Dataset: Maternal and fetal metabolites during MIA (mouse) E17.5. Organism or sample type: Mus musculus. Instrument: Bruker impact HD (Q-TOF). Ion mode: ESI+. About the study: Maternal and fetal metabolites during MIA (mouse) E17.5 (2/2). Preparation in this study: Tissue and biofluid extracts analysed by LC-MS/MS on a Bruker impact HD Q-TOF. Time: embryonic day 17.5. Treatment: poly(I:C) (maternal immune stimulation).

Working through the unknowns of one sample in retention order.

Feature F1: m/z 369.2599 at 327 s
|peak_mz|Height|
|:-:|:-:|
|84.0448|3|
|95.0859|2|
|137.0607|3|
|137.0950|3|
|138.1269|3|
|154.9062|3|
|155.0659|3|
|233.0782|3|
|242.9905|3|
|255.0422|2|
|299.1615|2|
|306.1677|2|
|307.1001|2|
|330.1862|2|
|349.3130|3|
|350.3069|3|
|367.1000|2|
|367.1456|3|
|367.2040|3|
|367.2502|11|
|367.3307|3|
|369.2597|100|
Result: Ion formula C19H38NaO5+; adduct and structure open. This ion alone may not settle the call.

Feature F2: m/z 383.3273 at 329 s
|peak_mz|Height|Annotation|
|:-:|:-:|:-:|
|83.0872|10||
|117.0710|5|C9H9+|
|120.9832|7||
|133.1001|5|C10H13+|
|147.0801|6|C10H11O+|
|190.1378|6||
|215.1780|9||
|325.2119|5||
|346.2818|7||
|348.2899|16|C22H38NO2+ loss of H2O + NH3|
|349.2875|6|C21H37N2O2+ loss of CH6O|
|352.2638|6||
|363.3004|11||
|365.3160|100|C22H41N2O2+ loss of H2O|
|365.6638|6||
|366.2754|8||
|366.3249|21||
|367.3254|12||
|373.2283|6||
|376.9150|8||
|381.3085|31||
|383.3250|28|C22H43N2O3+ (precursor)|
Result: Best ion formula, uncertain: C22H43N2O3+. Confidence 0.76.

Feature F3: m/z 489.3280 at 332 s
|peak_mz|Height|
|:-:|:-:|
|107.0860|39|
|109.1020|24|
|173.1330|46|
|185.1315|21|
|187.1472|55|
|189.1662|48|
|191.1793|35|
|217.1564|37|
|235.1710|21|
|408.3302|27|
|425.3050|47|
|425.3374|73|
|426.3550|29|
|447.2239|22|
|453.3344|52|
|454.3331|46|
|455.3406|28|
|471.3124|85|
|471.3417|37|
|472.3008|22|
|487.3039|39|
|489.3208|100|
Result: Losses from the precursor: NH3 to 472.3008, H2S to 455.3406. By mass alone: 173.1330 C13H17+, 109.1020 C8H13+, 107.0860 C8H11+.

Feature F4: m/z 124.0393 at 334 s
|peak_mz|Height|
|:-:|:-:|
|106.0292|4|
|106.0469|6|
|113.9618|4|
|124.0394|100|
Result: C6H6NO2+; most likely C6H5NO2 as [M+H]+. No structure assigned.

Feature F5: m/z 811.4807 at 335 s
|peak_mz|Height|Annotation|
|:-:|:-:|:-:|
|85.0274|6|C4H5O2+|
|109.0291|5|C6H5O2+|
|127.0384|16|C6H7O3+|
|145.0502|30|C6H9O4+|
|173.1349|6||
|189.1651|6|C14H21+|
|203.1772|4||
|205.0708|100|C8H13O6+|
|206.0756|8||
|215.1813|7|C16H23+|
|301.0913|4|C13H17O8+|
|337.1094|11|C20H17O5+|
|339.2508|5|C20H35O4+|
|358.2747|4||
|409.3501|6|C29H45O+|
|415.2765|7||
|421.3461|10|C30H45O+|
|439.3538|24|C30H47O2+|
|440.3573|8||
|457.3656|49|C30H49O3+|
|458.3705|14||
|475.3796|6|C30H51O4+|
Result: C43H71O14+; most likely C43H70O14 as [M+H]+. No structure assigned. Likely class: Prenol lipids. Confidence 0.90.

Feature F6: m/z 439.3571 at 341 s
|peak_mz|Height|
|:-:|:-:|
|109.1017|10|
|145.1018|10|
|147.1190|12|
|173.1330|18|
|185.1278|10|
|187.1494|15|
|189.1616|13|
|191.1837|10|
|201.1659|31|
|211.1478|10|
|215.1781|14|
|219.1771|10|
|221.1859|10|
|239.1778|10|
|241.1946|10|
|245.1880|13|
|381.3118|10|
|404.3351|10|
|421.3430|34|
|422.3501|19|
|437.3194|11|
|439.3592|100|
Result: By mass alone: 173.1330 C13H17+, 145.1018 C11H13+, 109.1017 C8H13+.

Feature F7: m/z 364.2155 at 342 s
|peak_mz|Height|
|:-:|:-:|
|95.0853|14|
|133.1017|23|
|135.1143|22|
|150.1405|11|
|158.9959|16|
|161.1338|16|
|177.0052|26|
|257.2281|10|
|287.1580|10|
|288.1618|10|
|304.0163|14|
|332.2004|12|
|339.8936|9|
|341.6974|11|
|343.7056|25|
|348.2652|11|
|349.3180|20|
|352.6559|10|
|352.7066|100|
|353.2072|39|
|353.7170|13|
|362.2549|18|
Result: By mass alone: 161.1338 C12H17+, 133.1017 C10H13+, 95.0853 C7H11+.

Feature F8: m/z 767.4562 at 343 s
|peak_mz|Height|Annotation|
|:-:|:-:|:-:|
|133.1010|11|C10H13+|
|141.0182|37|C6H5O4+|
|159.0279|9|C6H7O5+|
|163.1473|18|C12H19+|
|175.1503|13||
|203.1789|22|C15H23+|
|217.1983|11||
|219.1765|10||
|229.1936|10|C17H25+|
|247.2077|12|C17H27O+|
|423.3639|91|C30H47O+|
|424.3647|24||
|441.3718|100|C30H49O2+|
|442.3731|37||
|443.3732|10|C26H51O5+|
|599.3989|31||
|600.3993|11||
|617.4063|20||
|618.4124|17||
|635.4152|28|C36H59O9+|
|636.4236|11||
|767.4612|16|C41H67O13+ (precursor)|
Result: Likely Soyasaponin IV, CC1(C)CC(O)C2(C)CCC3(C)C(=CCC4C5(C)CCC(OC6OC(C(=O)O)C(O)C(O)C6OC6OCC(O)C(O)C6O)C(C)(CO)C5CCC43C)C2C1 or a close isomer (C41H66O13, [M+H]+). Confidence 0.81.
Chance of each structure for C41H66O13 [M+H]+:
  Soyasaponin IV, CC1(C)CC(O)C2(C)CCC3(C)C(=CCC4C5(C)CCC(OC6OC(C(=O)O)C(O)C(O)C6OC6OCC(O)C(O)C6O)C(C)(CO)C5CCC43C)C2C1 (30%)
  CC1(C)CC(O)C2(C)CCC3(C)C(=CCC4C5(C)CCC(OC6OC(C(=O)O)C(O)C(O)C6OC6OC(CO)C(O)C6O)C(C)(CO)C5CCC43C)C2C1 (5%)
  not listed (65%)

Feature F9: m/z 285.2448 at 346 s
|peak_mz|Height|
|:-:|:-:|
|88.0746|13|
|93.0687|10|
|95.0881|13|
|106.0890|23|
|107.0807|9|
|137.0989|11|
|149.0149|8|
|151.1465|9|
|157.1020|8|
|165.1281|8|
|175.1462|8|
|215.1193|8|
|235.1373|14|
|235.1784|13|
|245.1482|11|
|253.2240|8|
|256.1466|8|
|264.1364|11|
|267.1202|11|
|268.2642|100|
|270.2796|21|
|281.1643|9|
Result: No annotation.

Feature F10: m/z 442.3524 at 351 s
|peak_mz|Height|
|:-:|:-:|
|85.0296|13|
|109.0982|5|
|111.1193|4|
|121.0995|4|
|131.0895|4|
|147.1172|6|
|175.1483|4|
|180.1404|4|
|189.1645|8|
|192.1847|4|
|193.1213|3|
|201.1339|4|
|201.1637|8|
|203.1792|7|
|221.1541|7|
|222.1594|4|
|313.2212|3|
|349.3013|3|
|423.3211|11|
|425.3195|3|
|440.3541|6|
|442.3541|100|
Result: Best ion formula, uncertain: C25H48NO5+. A better scan would help confirm this.

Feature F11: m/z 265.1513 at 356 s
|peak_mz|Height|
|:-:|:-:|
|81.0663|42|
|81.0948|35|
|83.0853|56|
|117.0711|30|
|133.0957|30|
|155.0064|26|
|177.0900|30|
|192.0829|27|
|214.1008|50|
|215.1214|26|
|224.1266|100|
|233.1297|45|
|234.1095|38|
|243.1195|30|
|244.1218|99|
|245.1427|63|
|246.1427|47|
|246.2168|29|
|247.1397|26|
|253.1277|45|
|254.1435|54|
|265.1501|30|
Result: Losses from the precursor: H2O to 247.1397, CH5N to 234.1095. By mass alone: 83.0853 C6H11+.

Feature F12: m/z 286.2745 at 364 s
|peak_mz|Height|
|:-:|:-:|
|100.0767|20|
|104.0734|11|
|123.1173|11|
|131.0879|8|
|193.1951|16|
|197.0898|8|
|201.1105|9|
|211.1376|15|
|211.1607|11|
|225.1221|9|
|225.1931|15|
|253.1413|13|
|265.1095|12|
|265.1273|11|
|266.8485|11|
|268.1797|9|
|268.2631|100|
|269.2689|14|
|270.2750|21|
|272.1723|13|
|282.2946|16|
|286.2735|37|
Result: C17H36NO2+; most likely C17H35NO2 as [M+H]+. No structure assigned.

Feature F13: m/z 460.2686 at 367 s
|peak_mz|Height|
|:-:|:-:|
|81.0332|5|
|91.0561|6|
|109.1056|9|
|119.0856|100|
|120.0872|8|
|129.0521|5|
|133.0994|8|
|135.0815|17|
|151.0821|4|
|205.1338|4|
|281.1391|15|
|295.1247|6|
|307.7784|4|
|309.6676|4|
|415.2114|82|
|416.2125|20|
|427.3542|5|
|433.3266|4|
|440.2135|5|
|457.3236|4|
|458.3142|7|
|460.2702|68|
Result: Losses from the precursor: C2H7N to 415.2114. By mass alone: 135.0815 C9H11O+, 119.0856 C9H11+.

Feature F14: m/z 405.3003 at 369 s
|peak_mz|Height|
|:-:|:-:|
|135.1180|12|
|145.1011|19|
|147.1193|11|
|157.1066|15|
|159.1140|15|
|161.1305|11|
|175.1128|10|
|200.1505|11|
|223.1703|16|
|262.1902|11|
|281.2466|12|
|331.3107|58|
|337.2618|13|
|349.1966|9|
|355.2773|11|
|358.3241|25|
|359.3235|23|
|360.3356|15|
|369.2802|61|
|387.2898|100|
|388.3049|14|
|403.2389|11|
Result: Ion formula C25H41O4+; adduct and structure open.

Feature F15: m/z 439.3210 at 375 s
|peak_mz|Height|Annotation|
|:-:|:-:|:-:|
|121.1015|44|C9H13+|
|133.1010|21|C10H13+|
|145.1005|13|C11H13+|
|149.1306|15||
|161.1327|11|C12H17+|
|163.1472|13|C12H19+|
|173.1320|17|C13H17+|
|174.1386|10||
|177.1640|71|C13H21+|
|187.1494|9|C14H19+|
|189.1616|10||
|191.1831|10||
|201.1595|12||
|203.1785|10|C15H23+|
|217.1564|9||
|245.1904|10|C17H25O+|
|247.0587|11||
|357.2413|9|C23H33O3+ loss of C6H10|
|395.3261|29||
|437.1926|80||
|437.2888|9||
|439.3243|100|C29H43O3+ (precursor)|
Result: Best ion formula, uncertain: C29H43O3+. Confidence 0.84.

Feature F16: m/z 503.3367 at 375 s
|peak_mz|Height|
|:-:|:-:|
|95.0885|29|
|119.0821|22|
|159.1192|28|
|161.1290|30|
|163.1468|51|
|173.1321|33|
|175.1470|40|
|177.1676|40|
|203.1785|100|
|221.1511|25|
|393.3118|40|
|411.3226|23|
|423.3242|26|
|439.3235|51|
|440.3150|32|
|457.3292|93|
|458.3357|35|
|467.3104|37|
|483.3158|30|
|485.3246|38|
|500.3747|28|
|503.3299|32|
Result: Ion formula C30H47O6+; adduct and structure open.

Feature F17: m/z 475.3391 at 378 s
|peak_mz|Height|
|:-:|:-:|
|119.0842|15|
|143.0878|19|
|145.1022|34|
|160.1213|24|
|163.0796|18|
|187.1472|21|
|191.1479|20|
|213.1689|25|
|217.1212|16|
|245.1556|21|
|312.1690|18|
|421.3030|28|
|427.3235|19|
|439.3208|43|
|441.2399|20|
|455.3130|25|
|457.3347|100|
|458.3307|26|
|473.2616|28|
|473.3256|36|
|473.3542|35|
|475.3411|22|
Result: Ion formula C29H47O5+; adduct and structure open. A better scan would help confirm this.

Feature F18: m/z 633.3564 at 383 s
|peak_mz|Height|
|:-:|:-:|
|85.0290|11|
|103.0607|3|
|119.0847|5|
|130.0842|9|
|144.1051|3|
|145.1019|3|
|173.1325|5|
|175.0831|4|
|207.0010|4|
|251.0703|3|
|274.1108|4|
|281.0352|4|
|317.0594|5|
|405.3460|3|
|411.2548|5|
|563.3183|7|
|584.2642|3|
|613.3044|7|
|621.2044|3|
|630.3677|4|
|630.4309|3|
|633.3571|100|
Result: By mass alone: 173.1325 C13H17+, 145.1019 C11H13+, 85.0290 C4H5O2+.

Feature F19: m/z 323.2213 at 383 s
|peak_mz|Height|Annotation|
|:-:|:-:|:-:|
|86.0965|7||
|99.9867|9||
|109.1016|8|C8H13+|
|119.0816|9||
|123.0434|100|C7H7O2+|
|124.0430|9||
|135.1184|7||
|136.1164|7||
|139.1184|10||
|189.0714|10||
|215.1808|9|C16H23+|
|216.0469|10||
|255.1309|9||
|278.1634|7||
|283.2703|7||
|301.6719|7||
|305.2113|40|C19H29O3+ loss of H2O|
|306.2103|18||
|310.1872|11||
|314.1604|8||
|321.2457|12||
|323.2200|32|C19H31O4+ (precursor)|
Result: C19H31O4+; most likely C19H30O4 as [M+H]+. No structure assigned. Confidence 0.81.

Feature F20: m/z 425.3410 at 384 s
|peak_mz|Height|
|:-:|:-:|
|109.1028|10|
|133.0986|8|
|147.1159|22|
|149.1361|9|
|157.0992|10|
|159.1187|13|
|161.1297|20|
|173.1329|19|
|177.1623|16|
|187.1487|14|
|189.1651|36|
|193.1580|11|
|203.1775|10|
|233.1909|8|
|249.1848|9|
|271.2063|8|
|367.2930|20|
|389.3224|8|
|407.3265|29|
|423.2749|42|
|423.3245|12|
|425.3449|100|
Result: Best ion formula, uncertain: C29H45O2+.

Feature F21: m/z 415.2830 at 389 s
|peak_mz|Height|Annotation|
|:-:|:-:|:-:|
|119.0841|100||
|120.0898|9||
|131.0859|12|C10H11+|
|133.0656|8|C9H9O+|
|133.1030|10||
|135.0755|18||
|137.1363|8||
|151.0855|10||
|156.0774|13||
|163.1488|14|C12H19+|
|167.1428|11|C11H19O+|
|202.1269|7||
|255.2023|8||
|281.1562|7||
|347.2313|8||
|355.2668|14||
|357.2838|18||
|366.7575|8||
|373.2813|13||
|413.2744|32||
|413.3434|12||
|415.2811|19|C24H40NaO4+ (precursor)|
Result: Best ion formula, uncertain: C24H40NaO4+. Confidence 0.84.
Chance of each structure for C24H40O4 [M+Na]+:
  ChenoDeoxyCholic acid, CC(CCC(=O)O)C1CCC2C3C(O)CC4CC(O)CCC4(C)C3CCC12C (7%)
  Deoxycholic acid, CC(CCC(=O)O)C1CCC2C3CCC4CC(O)CCC4(C)C3CC(O)C12C (4%)
  not listed (89%)

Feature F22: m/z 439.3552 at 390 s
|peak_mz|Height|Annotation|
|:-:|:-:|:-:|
|119.0849|17|C9H11+|
|121.1025|24|C9H13+|
|133.1021|27|C10H13+|
|135.1171|31|C10H15+|
|140.0715|16||
|145.1038|16||
|147.1176|23|C11H15+|
|175.1492|21|C13H19+|
|177.1651|36|C13H21+|
|189.1647|33|C14H21+|
|191.1786|22|C14H23+|
|203.1793|67|C15H23+|
|205.1944|29|C15H25+|
|219.1387|14|C14H19O2+|
|247.1698|48|C16H23O2+|
|303.1281|13||
|383.3375|16||
|394.3442|13||
|413.0249|35||
|423.3310|24||
|437.1905|75||
|439.3555|100|C30H47O2+ (precursor)|
Result: Best ion formula, uncertain: C30H47O2+. Confidence 0.83.
